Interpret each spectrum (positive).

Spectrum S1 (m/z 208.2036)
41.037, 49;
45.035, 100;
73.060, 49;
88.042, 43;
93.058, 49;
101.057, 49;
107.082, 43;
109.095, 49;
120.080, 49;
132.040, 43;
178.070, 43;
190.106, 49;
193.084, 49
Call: Ion formula probably C14H26N+. This ion alone may not settle the call. Much of the strong signal is not assigned to this ion.

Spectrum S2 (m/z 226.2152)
41.039, 24 "C3H5+";
43.054, 16 "C3H7+";
55.055, 100 "C4H7+";
56.049, 78 "C3H6N+";
57.069, 26 "C4H9+";
58.030, 5 "C2H4NO+";
67.054, 53 "C5H7+";
68.048, 9 "C4H6N+";
69.069, 59 "C5H9+";
70.064, 9 "C4H8N+";
72.045, 7 "C3H6NO+";
79.054, 57 "C6H7+";
81.069, 60 "C6H9+";
82.065, 18 "C5H8N+";
83.085, 36 "C6H11+";
86.057, 5;
91.052, 7 "C7H7+";
93.071, 39 "C7H9+";
95.086, 18 "C7H11+";
97.099, 5 "C7H13+";
107.085, 5 "C8H11+";
109.105, 4;
196.207, 19 "C13H26N+ (CH2O lost)";
206.185, 4;
206.197, 5;
208.208, 9 "C14H26N+ (H2O lost)";
226.219, 10 "C14H28NO+ (precursor)"
Call: Ion formula probably C14H28NO+.

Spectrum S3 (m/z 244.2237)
41.038, 21 "C3H5+";
43.054, 23 "C3H7+";
55.054, 100 "C4H7+";
56.049, 90 "C3H6N+";
57.034, 7 "C3H5O+";
57.069, 16 "C4H9+";
58.028, 17 "C2H4NO+";
60.044, 9 "C2H6NO+";
67.054, 76 "C5H7+";
69.070, 85 "C5H9+";
70.063, 9 "C4H8N+";
71.085, 16 "C5H11+";
79.054, 33 "C6H7+";
81.070, 46 "C6H9+";
82.066, 35 "C5H8N+";
83.049, 11 "C5H7O+";
83.085, 38 "C6H11+";
86.059, 14 "C4H8NO+";
91.054, 7 "C7H7+";
93.071, 28 "C7H9+";
95.083, 41;
96.079, 23 "C6H10N+";
97.101, 11 "C7H13+";
107.085, 12 "C8H11+";
109.098, 8;
196.207, 21 "C13H26N+ (CH4O2 lost)";
208.206, 17 "C14H26N+ (2 H2O lost)";
226.210, 12
Call: Ion formula probably C14H30NO2+.
